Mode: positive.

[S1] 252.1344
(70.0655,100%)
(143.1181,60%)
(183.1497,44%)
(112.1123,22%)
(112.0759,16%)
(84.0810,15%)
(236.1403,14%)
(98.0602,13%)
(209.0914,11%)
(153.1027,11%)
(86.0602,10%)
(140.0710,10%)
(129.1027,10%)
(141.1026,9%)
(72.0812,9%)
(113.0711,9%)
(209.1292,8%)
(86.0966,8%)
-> Ion C12H18N3O3+, likely [M+H]+ of C12H17N3O3; structure open. A better scan would help confirm this. Elutes at 1.1 min.

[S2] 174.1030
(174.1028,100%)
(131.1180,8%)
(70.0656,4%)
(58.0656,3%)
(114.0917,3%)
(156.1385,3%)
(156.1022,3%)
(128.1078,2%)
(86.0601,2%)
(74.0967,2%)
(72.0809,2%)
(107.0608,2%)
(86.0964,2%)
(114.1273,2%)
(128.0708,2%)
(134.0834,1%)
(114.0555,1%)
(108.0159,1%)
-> Low-mass fragments fit 74.0967 C4H12N+, 70.0656 C4H8N+, 58.0656 C3H8N+. Elutes at 0.7 min.

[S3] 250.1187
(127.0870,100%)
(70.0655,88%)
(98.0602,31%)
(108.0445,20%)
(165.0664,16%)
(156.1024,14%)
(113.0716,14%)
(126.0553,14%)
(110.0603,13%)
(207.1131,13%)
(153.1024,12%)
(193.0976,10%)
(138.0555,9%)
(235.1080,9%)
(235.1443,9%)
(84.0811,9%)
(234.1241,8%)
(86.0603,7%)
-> Composition C12H16N3O3+; not identified further. A better scan would help confirm this. Elutes at 1.4 min.

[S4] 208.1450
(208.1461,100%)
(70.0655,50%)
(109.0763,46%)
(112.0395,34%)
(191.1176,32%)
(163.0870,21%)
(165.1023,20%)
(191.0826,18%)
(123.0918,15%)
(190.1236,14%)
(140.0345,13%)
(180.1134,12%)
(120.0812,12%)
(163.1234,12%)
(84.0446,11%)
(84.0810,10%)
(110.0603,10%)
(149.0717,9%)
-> Tentative composition C11H18N3O+. Elutes at 1.2 min.

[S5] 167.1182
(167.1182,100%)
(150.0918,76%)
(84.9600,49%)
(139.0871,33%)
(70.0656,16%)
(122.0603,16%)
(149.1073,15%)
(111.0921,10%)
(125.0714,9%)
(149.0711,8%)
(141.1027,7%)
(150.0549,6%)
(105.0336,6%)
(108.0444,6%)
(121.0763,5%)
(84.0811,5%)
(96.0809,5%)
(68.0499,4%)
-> Ion C9H15N2O+, likely [M+H]+ of C9H14N2O; structure open. Elutes at 0.6 min.

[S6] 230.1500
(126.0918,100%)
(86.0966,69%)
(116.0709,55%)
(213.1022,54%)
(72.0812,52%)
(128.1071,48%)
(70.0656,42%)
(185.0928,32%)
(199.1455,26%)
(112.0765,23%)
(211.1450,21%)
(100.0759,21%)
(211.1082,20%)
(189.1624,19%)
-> Tentative composition C10H20N3O3+. Elutes at 1.2 min.
Candidates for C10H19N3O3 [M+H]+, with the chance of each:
11% CC(N)CC(N)C(=O)N1CCCC1C(=O)O (in silico)
89% none of these

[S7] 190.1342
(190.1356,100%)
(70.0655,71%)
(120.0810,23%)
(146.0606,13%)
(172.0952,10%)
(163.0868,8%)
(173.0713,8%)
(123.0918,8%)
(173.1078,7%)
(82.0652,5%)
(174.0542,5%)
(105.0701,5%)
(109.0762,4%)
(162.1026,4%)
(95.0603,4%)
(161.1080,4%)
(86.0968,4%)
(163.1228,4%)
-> Tentative composition C11H16N3+. Elutes at 1.4 min.

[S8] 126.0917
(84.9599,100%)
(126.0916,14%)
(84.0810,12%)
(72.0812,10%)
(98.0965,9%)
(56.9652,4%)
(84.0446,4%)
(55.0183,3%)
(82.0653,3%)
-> Tentative composition C7H12NO+. Another ion of the same compound would help confirm this. Much of the strong signal is not assigned to this ion. Elutes at 1.0 min.

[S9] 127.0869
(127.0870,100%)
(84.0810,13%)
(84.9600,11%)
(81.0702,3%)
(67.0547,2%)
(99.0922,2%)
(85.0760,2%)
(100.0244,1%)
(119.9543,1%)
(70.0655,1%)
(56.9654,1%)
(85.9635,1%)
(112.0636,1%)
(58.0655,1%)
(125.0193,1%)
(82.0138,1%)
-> Fragment formulas: 99.0922 C5H11N2+, 85.0760 C4H9N2+, 84.0810 C5H10N+, 67.0547 C5H7+. Tentative composition C6H11N2O+. Elutes at 1.6 min.

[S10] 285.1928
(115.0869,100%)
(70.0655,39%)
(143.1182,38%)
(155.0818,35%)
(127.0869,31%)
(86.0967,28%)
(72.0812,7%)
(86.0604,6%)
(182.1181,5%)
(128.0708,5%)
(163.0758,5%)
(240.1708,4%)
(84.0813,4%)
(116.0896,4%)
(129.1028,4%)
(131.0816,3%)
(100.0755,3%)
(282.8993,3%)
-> Main product ions: 155.0818 C7H11N2O2+, 143.1182 C7H15N2O+, 115.0869 C5H11N2O+, 70.0655 C4H8N+. Tentative composition C13H25N4O3+. Elutes at 1.6 min.

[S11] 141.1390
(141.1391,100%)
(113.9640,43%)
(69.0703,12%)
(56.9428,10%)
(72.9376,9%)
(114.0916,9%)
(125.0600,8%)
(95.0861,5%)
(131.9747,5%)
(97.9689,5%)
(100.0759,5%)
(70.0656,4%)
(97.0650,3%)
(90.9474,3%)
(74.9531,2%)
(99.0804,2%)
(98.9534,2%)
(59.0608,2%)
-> Low-mass fragments fit 95.0861 C7H11+, 70.0656 C4H8N+, 69.0703 C5H9+. Elutes at 1.2 min.

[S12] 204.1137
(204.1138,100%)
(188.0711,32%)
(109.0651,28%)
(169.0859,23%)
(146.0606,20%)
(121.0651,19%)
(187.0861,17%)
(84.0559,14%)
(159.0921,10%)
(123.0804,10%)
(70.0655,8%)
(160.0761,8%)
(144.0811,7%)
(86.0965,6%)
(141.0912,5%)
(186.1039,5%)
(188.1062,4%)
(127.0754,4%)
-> Tentative composition C11H14N3O+. Another ion of the same compound would help confirm this. Elutes at 0.9 min.

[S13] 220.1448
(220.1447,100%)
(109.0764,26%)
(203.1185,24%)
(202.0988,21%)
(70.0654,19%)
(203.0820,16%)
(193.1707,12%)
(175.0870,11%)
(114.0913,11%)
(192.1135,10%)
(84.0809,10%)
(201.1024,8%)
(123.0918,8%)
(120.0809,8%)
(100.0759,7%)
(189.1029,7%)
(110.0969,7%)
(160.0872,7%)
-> Fragment formulas: 203.1185 C12H15N2O+, 109.0764 C6H9N2+, 70.0654 C4H8N+. Tentative composition C12H18N3O+. Elutes at 1.2 min.

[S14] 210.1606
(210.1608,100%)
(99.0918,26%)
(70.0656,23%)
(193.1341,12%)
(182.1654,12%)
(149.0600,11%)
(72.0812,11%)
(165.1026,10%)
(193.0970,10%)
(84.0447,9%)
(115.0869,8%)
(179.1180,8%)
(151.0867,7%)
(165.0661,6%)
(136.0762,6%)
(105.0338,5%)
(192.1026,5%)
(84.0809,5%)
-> Tentative composition C11H20N3O+. A better scan would help confirm this. Elutes at 0.7 min.

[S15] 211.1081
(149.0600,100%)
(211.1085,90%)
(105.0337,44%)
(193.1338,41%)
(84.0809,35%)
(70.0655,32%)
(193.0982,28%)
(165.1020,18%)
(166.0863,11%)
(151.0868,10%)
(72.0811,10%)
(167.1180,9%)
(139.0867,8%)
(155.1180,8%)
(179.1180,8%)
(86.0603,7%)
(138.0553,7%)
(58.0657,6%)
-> Ion C10H15N2O3+, likely [M+H]+ of C10H14N2O3; structure open. Elutes at 1.5 min.

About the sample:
Source: Homo sapiens
Mass spectrometer: Q Exactive
Sample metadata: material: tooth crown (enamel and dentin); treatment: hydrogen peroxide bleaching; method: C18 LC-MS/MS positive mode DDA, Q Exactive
Project: phase 3 300 human teeth samples
